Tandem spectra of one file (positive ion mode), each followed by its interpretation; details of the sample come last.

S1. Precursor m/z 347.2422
{"mz": [55.0544, 67.0542, 69.0698, 79.0541, 81.0698, 83.0853, 93.0697, 95.0854, 105.0698, 107.0854, 109.1011, 119.0853, 121.1012, 133.1009, 145.1008, 149.0958, 159.1169, 173.1171, 257.1895, 275.1999, 293.2105, 311.2214], "rel": [27, 64, 23, 30, 76, 18, 39, 48, 22, 29, 38, 16, 22, 17, 12, 12, 12, 37, 12, 78, 100, 19], "annotation": ["C4H7+", "C5H7+", "C5H9+", "C6H7+", "C6H9+", "C6H11+", "C7H9+", "C7H11+", "C8H9+", "C8H11+", "C8H13+", "C9H11+", "C9H13+", "C10H13+", "C11H13+", "C10H13O+", "C12H15+", "C9H17O3+", "C18H25O+ (loss of H10O5)", "C18H27O2+ (loss of H8O4)", "C18H29O3+ (loss of 3 H2O)", "C18H31O4+ (loss of 2 H2O)"]}
Annotation: Likely formula C18H34O6 ([M+H]+, ion C18H35O6+). Likely class: Fatty Acyls. tR 316 s.
Structure candidates for C18H34O6 [M+H]+, most likely first: Phloionic acid, O=C(O)CCCCCCCC(O)C(O)CCCCCCCC(=O)O 0.30; 13-(2,3-dihydroxycyclopentyl)-6,7-dihydroxytridecanoic acid, O=C(O)CCCCC(O)C(O)CCCCCCC1CCC(O)C1O 0.04; none of these 0.66

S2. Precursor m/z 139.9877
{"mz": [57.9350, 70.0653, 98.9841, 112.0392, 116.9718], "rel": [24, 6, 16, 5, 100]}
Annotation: Reads as inorganic or metal-containing ion. tR 317 s.

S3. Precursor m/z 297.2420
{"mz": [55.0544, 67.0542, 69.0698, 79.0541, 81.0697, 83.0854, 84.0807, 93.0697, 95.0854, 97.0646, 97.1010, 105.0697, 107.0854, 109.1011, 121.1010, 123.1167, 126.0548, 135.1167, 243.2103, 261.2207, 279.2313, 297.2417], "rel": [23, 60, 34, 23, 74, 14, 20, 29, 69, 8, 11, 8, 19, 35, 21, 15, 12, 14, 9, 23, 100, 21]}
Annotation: Neutral losses: H2O to 279.2313, 2 H2O to 261.2207. Small ions: 135.1167 C10H15+, 123.1167 C9H15+, 121.1010 C9H13+, 109.1011 C8H13+, 107.0854 C8H11+, 97.1010 C7H13+, 97.0646 C6H9O+, 95.0854 C7H11+, 93.0697 C7H9+, 84.0807 C5H10N+, 83.0854 C6H11+, 81.0697 C6H9+, 79.0541 C6H7+, 69.0698 C5H9+, 67.0542 C5H7+, 55.0544 C4H7+. tR 318 s.

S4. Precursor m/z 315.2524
{"mz": [55.0544, 67.0542, 69.0698, 79.0541, 81.0698, 83.0854, 93.0698, 95.0854, 97.0647, 97.1011, 107.0854, 109.1011, 119.0854, 121.1011, 123.1165, 135.1167, 137.1322, 147.1167, 243.2102, 261.2206, 279.2313, 297.2422], "rel": [19, 53, 29, 18, 65, 10, 22, 60, 7, 8, 14, 35, 6, 16, 15, 14, 7, 8, 8, 21, 100, 18], "annotation": ["C4H7+", "C5H7+", "C5H9+", "C6H7+", "C6H9+", "C6H11+", "C7H9+", "C7H11+", "C6H9O+", "C7H13+", "C8H11+", "C8H13+", "C9H11+", "C9H13+", "C9H15+", "C10H15+", "C10H17+", "C11H15+", "C18H27+ (loss of H8O4)", "C18H29O+ (loss of 3 H2O)", "C18H31O2+ (loss of 2 H2O)", "C18H33O3+ (loss of H2O)"]}
Annotation: A weak lead: FA 18:1;O2, C18H34O4, [M+H]+. tR 320 s.

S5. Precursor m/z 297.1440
{"mz": [55.0544, 67.0542, 69.0699, 79.0541, 81.0698, 83.0854, 84.0807, 85.0646, 93.0698, 95.0854, 97.1010, 107.0854, 109.1011, 119.0853, 121.1011, 123.1167, 135.1167, 137.1322, 243.2105, 261.2208, 279.2314, 297.1443], "rel": [21, 51, 35, 21, 67, 12, 11, 8, 25, 65, 10, 17, 31, 8, 16, 14, 13, 8, 9, 21, 100, 22], "annotation": ["C4H7+", "C5H7+", "C5H9+", "C6H7+", "C6H9+", "C6H11+", "C5H10N+", "C5H9O+", "C7H9+", "C7H11+", "C7H13+", "C8H11+", "C8H13+", "C9H11+", "C9H13+", "C9H15+", "C10H15+", "C10H17+", "", "", "", "C14H21N2O5+ precursor"]}
Annotation: Likely formula C14H20N2O5 ([M+H]+, ion C14H21N2O5+). Likely class: Carboxylic acids and derivatives. A better scan would help confirm this. tR 320 s.
Structure candidates for C14H20N2O5 [M+H]+, most likely first: CC(=O)NC(CCCCn1cc(O)c(=O)cc1C)C(=O)O (in silico) 0.09; CC(=O)NC(CCCCn1ccc(=O)c(O)c1C)C(=O)O (in silico) 0.06; none of these 0.85

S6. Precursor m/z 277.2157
{"mz": [55.0544, 67.0542, 69.0698, 79.0542, 81.0697, 83.0856, 91.0655, 93.0698, 95.0489, 95.0854, 105.0695, 107.0853, 109.1011, 119.0853, 121.1011, 133.0493, 133.1006, 135.1168, 149.1325, 157.0495, 259.2041, 277.2153], "rel": [16, 39, 15, 42, 32, 8, 11, 57, 8, 29, 17, 30, 14, 9, 26, 16, 9, 26, 12, 60, 13, 100], "annotation": ["C4H7+", "C5H7+", "C5H9+", "C6H7+", "C6H9+", "C6H11+", "", "C7H9+", "C6H7O+", "C7H11+", "C8H9+", "C8H11+", "C8H13+", "C9H11+", "C9H13+", "", "C10H13+", "C10H15+", "C11H17+", "", "C18H27O+ (loss of H2O)", "C18H29O2+ precursor"]}
Annotation: Ion formula C18H29O2+; adduct and structure open. tR 321 s.

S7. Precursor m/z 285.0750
{"mz": [67.0541, 79.0540, 81.0697, 91.0654, 93.0698, 95.0853, 99.0804, 105.0699, 107.0853, 119.0855, 121.1009, 133.1006, 169.0642, 196.0514, 197.0593, 203.1791, 225.0544, 229.0849, 242.0569, 249.1846, 270.0519, 285.0752], "rel": [4, 4, 5, 3, 4, 4, 2, 2, 5, 3, 3, 2, 3, 2, 4, 3, 5, 6, 12, 8, 19, 100], "annotation": ["C5H7+", "C6H7+", "", "", "", "", "", "C8H9+", "", "", "", "", "C12H9O+", "C13H8O2+•", "C13H9O2+ (loss of C3H4O3)", "", "C14H9O3+ (loss of C2H4O2)", "C14H13O3+ (loss of C2O2)", "C14H10O4+•", "", "C15H10O5+•", "C16H13O5+ precursor"]}
Annotation: Likely Glycitein, COc1cc2c(=O)c(-c3ccc(O)cc3)coc2cc1O or a close isomer (C16H12O5, [M+H]+). tR 321 s.
Structure candidates for C16H12O5 [M+H]+, most likely first: Glycitein, COc1cc2c(=O)c(-c3ccc(O)cc3)coc2cc1O 0.48; 6-hydroxy-3-(4-hydroxyphenyl)-7-methoxychromen-2-one, COc1cc2oc(=O)c(-c3ccc(O)cc3)cc2cc1O 0.04; 7-hydroxy-3-(4-hydroxyphenyl)-6-methoxychromen-2-one, COc1cc2cc(-c3ccc(O)cc3)c(=O)oc2cc1O 0.03; none of these 0.45

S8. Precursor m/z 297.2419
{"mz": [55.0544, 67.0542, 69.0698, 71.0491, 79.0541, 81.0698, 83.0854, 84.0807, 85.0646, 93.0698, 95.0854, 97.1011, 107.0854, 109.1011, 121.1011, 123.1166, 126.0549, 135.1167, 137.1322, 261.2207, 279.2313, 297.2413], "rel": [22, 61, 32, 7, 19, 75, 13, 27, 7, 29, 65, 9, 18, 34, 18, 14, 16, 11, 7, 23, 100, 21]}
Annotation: Neutral losses: H2O to 279.2313, 2 H2O to 261.2207. Small ions: 137.1322 C10H17+, 135.1167 C10H15+, 123.1166 C9H15+, 121.1011 C9H13+, 109.1011 C8H13+, 107.0854 C8H11+, 97.1011 C7H13+, 95.0854 C7H11+, 93.0698 C7H9+, 85.0646 C5H9O+, 84.0807 C5H10N+, 83.0854 C6H11+, 81.0698 C6H9+, 79.0541 C6H7+, 71.0491 C4H7O+, 69.0698 C5H9+, 67.0542 C5H7+, 55.0544 C4H7+. tR 322 s.

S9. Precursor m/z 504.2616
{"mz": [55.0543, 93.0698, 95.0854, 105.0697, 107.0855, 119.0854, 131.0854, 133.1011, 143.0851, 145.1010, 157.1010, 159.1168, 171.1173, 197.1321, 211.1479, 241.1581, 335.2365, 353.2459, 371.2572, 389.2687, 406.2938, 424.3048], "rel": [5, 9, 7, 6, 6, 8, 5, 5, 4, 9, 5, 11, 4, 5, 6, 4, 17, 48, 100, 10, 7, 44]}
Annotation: Ion formula C24H42NO8S+; adduct and structure open. tR 323 s.

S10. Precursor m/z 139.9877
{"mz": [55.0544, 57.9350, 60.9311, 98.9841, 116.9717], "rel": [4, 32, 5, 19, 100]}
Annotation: Reads as inorganic or metal-containing ion. tR 323 s.

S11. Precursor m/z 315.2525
{"mz": [55.0544, 67.0542, 69.0698, 79.0541, 81.0697, 83.0853, 93.0698, 95.0854, 97.0646, 97.1010, 105.0697, 107.0854, 109.1011, 121.1009, 123.1167, 135.1168, 139.1117, 203.1272, 259.1895, 261.2206, 279.2313, 297.2420], "rel": [26, 60, 40, 25, 82, 14, 36, 77, 14, 14, 12, 21, 37, 34, 18, 13, 22, 33, 15, 24, 100, 21], "annotation": ["C4H7+", "C5H7+", "C5H9+", "C6H7+", "C6H9+", "C6H11+", "C7H9+", "C7H11+", "C6H9O+", "C7H13+", "C8H9+", "C8H11+", "C8H13+", "C9H13+", "C9H15+", "C10H15+", "C9H15O+", "C10H19O4+", "C14H27O4+ (loss of C4H8)", "C18H29O+ (loss of 3 H2O)", "C18H31O2+ (loss of 2 H2O)", "C18H33O3+ (loss of H2O)"]}
Annotation: A weak lead: FA 18:1;O2, C18H34O4, [M+H]+. tR 323 s.

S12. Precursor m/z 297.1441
{"mz": [55.0544, 67.0542, 69.0699, 79.0541, 81.0698, 83.0854, 84.0807, 85.0647, 93.0698, 95.0854, 97.1011, 107.0854, 109.1011, 121.1010, 123.1167, 126.0548, 130.0861, 133.1010, 135.1167, 261.2211, 279.2313, 297.1439], "rel": [22, 59, 34, 24, 70, 13, 47, 10, 29, 68, 11, 17, 36, 19, 14, 27, 12, 8, 14, 23, 100, 97], "annotation": ["C4H7+", "C5H7+", "C5H9+", "C6H7+", "C6H9+", "C6H11+", "C5H10N+", "C5H9O+", "C7H9+", "C7H11+", "C7H13+", "C8H11+", "C8H13+", "C9H13+", "C9H15+", "C6H8NO2+", "C6H12NO2+", "C10H13+", "C10H15+", "", "", "C14H21N2O5+ precursor"]}
Annotation: Likely formula C14H20N2O5 ([M+H]+, ion C14H21N2O5+). Likely class: Carboxylic acids and derivatives. A better scan would help confirm this. tR 324 s.
Structure candidates for C14H20N2O5 [M+H]+, most likely first: CC(=O)NC(CCCCn1cc(O)c(=O)cc1C)C(=O)O (in silico) 0.09; CC(=O)NC(CCCCn1ccc(=O)c(O)c1C)C(=O)O (in silico) 0.06; none of these 0.85

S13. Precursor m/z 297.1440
{"mz": [55.0544, 57.0700, 67.0542, 69.0698, 79.0540, 81.0697, 83.0853, 84.0806, 85.1009, 93.0698, 95.0854, 107.0855, 109.1011, 113.0959, 121.1011, 123.1167, 126.0548, 130.0862, 133.1010, 261.2206, 279.2312, 297.1440], "rel": [19, 12, 55, 24, 19, 60, 12, 53, 16, 23, 53, 14, 28, 18, 12, 12, 30, 13, 15, 19, 81, 100], "annotation": ["C4H7+", "C4H9+", "C5H7+", "C5H9+", "C6H7+", "C6H9+", "C6H11+", "C5H10N+", "C6H13+", "C7H9+", "C7H11+", "C8H11+", "C8H13+", "C7H13O+", "C9H13+", "C9H15+", "C6H8NO2+", "C6H12NO2+", "C10H13+", "", "", "C14H21N2O5+ precursor"]}
Annotation: Ion formula probably C14H21N2O5+. tR 328 s.
Structure candidates for C14H20N2O5 [M+H]+, most likely first: CC(=O)NC(CCCCn1ccc(=O)c(O)c1C)C(=O)O (in silico) 0.09; CC(=O)NC(CCCCn1cc(O)c(=O)cc1C)C(=O)O (in silico) 0.04; none of these 0.87

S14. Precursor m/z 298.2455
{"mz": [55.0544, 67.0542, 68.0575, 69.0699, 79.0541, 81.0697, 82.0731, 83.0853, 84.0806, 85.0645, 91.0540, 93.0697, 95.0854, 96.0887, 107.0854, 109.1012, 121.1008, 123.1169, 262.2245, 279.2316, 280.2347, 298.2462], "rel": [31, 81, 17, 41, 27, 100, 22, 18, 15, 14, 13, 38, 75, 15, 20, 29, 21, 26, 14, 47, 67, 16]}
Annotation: Neutral losses: H2O to 280.2347, 2 H2O to 262.2245. Small ions: 95.0854 C7H11+, 93.0697 C7H9+, 91.0540 C7H7+, 85.0645 C5H9O+, 84.0806 C5H10N+, 83.0853 C6H11+, 81.0697 C6H9+, 79.0541 C6H7+, 69.0699 C5H9+, 67.0542 C5H7+, 55.0544 C4H7+. tR 330 s.

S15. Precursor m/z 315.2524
{"mz": [55.0544, 67.0542, 69.0698, 79.0542, 81.0697, 83.0853, 85.1010, 93.0698, 95.0854, 97.1011, 107.0854, 109.1011, 113.0959, 121.1010, 123.1165, 139.1115, 149.1323, 203.1273, 259.1895, 261.2204, 279.2312, 297.2417], "rel": [26, 69, 35, 23, 98, 16, 18, 38, 73, 17, 19, 32, 17, 39, 19, 31, 17, 43, 17, 15, 100, 19], "annotation": ["C4H7+", "C5H7+", "C5H9+", "C6H7+", "C6H9+", "C6H11+", "C6H13+", "C7H9+", "C7H11+", "C7H13+", "C8H11+", "C8H13+", "C7H13O+", "C9H13+", "C9H15+", "C9H15O+", "C11H17+", "C10H19O4+", "C14H27O4+ (loss of C4H8)", "C18H29O+ (loss of 3 H2O)", "C18H31O2+ (loss of 2 H2O)", "C18H33O3+ (loss of H2O)"]}
Annotation: A weak lead: FA 18:1;O2, C18H34O4, [M+H]+. tR 331 s.

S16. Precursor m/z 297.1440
{"mz": [55.0544, 57.0701, 67.0542, 69.0699, 79.0540, 81.0698, 84.0806, 85.1010, 93.0697, 95.0854, 107.0854, 109.1011, 113.0959, 121.1010, 123.1167, 126.0549, 130.0861, 133.1011, 149.1325, 261.2208, 279.2313, 297.1441], "rel": [26, 15, 82, 36, 24, 89, 59, 25, 31, 74, 19, 28, 35, 20, 19, 28, 16, 17, 16, 22, 100, 90], "annotation": ["C4H7+", "C4H9+", "C5H7+", "C5H9+", "C6H7+", "C6H9+", "C5H10N+", "C6H13+", "C7H9+", "C7H11+", "C8H11+", "C8H13+", "C7H13O+", "C9H13+", "C9H15+", "C6H8NO2+", "C6H12NO2+", "C10H13+", "C11H17+", "", "", "C14H21N2O5+ precursor"]}
Annotation: Likely formula C14H20N2O5 ([M+H]+, ion C14H21N2O5+). Likely class: Carboxylic acids and derivatives. A better scan would help confirm this. tR 332 s.
Structure candidates for C14H20N2O5 [M+H]+, most likely first: CC(=O)NC(CCCCn1cc(O)c(=O)cc1C)C(=O)O (in silico) 0.09; CC(=O)NC(CCCCn1ccc(=O)c(O)c1C)C(=O)O (in silico) 0.06; none of these 0.85

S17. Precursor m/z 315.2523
{"mz": [55.0544, 67.0542, 69.0699, 79.0541, 81.0697, 83.0854, 85.1011, 93.0697, 95.0854, 107.0853, 109.1010, 113.0959, 121.1010, 123.1166, 133.1007, 135.1165, 139.1116, 149.1321, 203.1275, 261.2202, 279.2313, 297.2420], "rel": [19, 79, 30, 22, 90, 11, 18, 30, 71, 16, 28, 17, 23, 18, 11, 12, 15, 15, 21, 15, 100, 14], "annotation": ["C4H7+", "C5H7+", "C5H9+", "C6H7+", "C6H9+", "C6H11+", "C6H13+", "C7H9+", "C7H11+", "C8H11+", "C8H13+", "C7H13O+", "C9H13+", "C9H15+", "C10H13+", "C10H15+", "C9H15O+", "C11H17+", "C10H19O4+", "C18H29O+ (loss of 3 H2O)", "C18H31O2+ (loss of 2 H2O)", "C18H33O3+ (loss of H2O)"]}
Annotation: A weak lead: FA 18:1;O2, C18H34O4, [M+H]+. tR 335 s.

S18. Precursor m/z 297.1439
{"mz": [55.0544, 57.0701, 67.0542, 69.0698, 79.0541, 81.0697, 83.0854, 84.0806, 85.1010, 93.0696, 95.0853, 107.0853, 109.1011, 113.0958, 121.1010, 123.1166, 126.0548, 133.1010, 149.1321, 261.2207, 279.2311, 297.1438], "rel": [26, 16, 70, 38, 24, 82, 14, 36, 23, 30, 61, 17, 28, 30, 27, 18, 26, 18, 15, 26, 100, 65], "annotation": ["C4H7+", "C4H9+", "C5H7+", "C5H9+", "C6H7+", "C6H9+", "C6H11+", "C5H10N+", "C6H13+", "C7H9+", "C7H11+", "C8H11+", "C8H13+", "C7H13O+", "C9H13+", "C9H15+", "C6H8NO2+", "C10H13+", "C11H17+", "", "", "C14H21N2O5+ precursor"]}
Annotation: Likely formula C14H20N2O5 ([M+H]+, ion C14H21N2O5+). Likely class: Carboxylic acids and derivatives. A better scan would help confirm this. tR 336 s.
Structure candidates for C14H20N2O5 [M+H]+, most likely first: CC(=O)NC(CCCCn1cc(O)c(=O)cc1C)C(=O)O (in silico) 0.09; CC(=O)NC(CCCCn1ccc(=O)c(O)c1C)C(=O)O (in silico) 0.06; none of these 0.85

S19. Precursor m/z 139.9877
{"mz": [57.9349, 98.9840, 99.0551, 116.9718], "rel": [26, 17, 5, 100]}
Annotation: Reads as inorganic or metal-containing ion. tR 336 s.

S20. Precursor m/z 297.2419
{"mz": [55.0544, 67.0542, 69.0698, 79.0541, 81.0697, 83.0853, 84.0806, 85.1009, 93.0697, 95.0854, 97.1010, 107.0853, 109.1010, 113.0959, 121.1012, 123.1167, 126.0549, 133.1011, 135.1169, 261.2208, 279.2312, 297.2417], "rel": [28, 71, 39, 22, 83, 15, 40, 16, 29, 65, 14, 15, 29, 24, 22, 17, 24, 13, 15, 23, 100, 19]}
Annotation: Neutral losses: H2O to 279.2312, 2 H2O to 261.2208. Small ions: 135.1169 C10H15+, 123.1167 C9H15+, 121.1012 C9H13+, 113.0959 C7H13O+, 109.1010 C8H13+, 107.0853 C8H11+, 97.1010 C7H13+, 95.0854 C7H11+, 93.0697 C7H9+, 85.1009 C6H13+, 84.0806 C5H10N+, 83.0853 C6H11+, 81.0697 C6H9+, 79.0541 C6H7+, 69.0698 C5H9+, 67.0542 C5H7+, 55.0544 C4H7+. tR 337 s.

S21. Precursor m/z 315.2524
{"mz": [55.0544, 67.0542, 69.0698, 79.0541, 81.0698, 83.0853, 93.0697, 95.0854, 97.1010, 107.0852, 109.1010, 121.1011, 123.1168, 131.0853, 133.1010, 135.1165, 139.1117, 203.1275, 259.1903, 261.2207, 279.2315, 297.2409], "rel": [25, 70, 46, 20, 98, 13, 38, 61, 22, 19, 27, 43, 14, 11, 12, 12, 39, 61, 22, 22, 100, 17], "annotation": ["C4H7+", "C5H7+", "C5H9+", "C6H7+", "C6H9+", "C6H11+", "C7H9+", "C7H11+", "C7H13+", "C8H11+", "C8H13+", "C9H13+", "C9H15+", "C10H11+", "C10H13+", "C10H15+", "C9H15O+", "C10H19O4+", "C14H27O4+ (loss of C4H8)", "C18H29O+ (loss of 3 H2O)", "C18H31O2+ (loss of 2 H2O)", "C18H33O3+ (loss of H2O)"]}
Annotation: A weak lead: FA 18:1;O2, C18H34O4, [M+H]+. tR 339 s.

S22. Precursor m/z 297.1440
{"mz": [55.0544, 67.0542, 69.0698, 79.0541, 81.0697, 83.0854, 84.0807, 85.1010, 93.0698, 95.0854, 107.0855, 109.1011, 113.0958, 121.1010, 123.1165, 126.0549, 130.0859, 133.1011, 135.1163, 261.2210, 279.2311, 297.1440], "rel": [17, 49, 26, 16, 54, 10, 54, 11, 21, 45, 11, 22, 13, 16, 14, 28, 12, 10, 11, 21, 68, 100], "annotation": ["C4H7+", "C5H7+", "C5H9+", "C6H7+", "C6H9+", "C6H11+", "C5H10N+", "C6H13+", "C7H9+", "C7H11+", "C8H11+", "C8H13+", "C7H13O+", "C9H13+", "C9H15+", "C6H8NO2+", "C6H12NO2+", "C10H13+", "C10H15+", "", "", "C14H21N2O5+ precursor"]}
Annotation: Ion formula probably C14H21N2O5+. tR 340 s.
Structure candidates for C14H20N2O5 [M+H]+, most likely first: CC(=O)NC(CCCCn1ccc(=O)c(O)c1C)C(=O)O (in silico) 0.09; CC(=O)NC(CCCCn1cc(O)c(=O)cc1C)C(=O)O (in silico) 0.04; none of these 0.87

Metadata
Organism or sample type: Mus musculus
MS platform: Q Exactive
Study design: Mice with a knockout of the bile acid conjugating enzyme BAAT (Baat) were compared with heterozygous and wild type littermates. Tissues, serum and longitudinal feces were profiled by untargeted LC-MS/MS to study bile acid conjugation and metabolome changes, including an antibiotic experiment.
Material: feces
Genotype: heterozygous Baat knockout
Extract: 70% methanol
Project: BAAT knockout mouse metabolome
MassIVE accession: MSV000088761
